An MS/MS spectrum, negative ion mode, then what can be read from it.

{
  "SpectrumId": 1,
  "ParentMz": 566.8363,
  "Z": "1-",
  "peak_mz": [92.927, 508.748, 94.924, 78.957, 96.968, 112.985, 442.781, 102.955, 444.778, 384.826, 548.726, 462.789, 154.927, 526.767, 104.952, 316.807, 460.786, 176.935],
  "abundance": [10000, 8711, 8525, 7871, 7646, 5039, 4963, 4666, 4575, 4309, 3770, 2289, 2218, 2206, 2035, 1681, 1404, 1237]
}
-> Likely inorganic or metal-containing ion. Retention time: 66 s. Collision energy 30.

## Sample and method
Source: Homo sapiens
Instrument: Agilent 6545 QTOF
Genotype: KDM2B knockdown (shKDM2B)
Material: breast cancer cells
Strain: MDA-MB-231
Extract: 80% methanol
Sample: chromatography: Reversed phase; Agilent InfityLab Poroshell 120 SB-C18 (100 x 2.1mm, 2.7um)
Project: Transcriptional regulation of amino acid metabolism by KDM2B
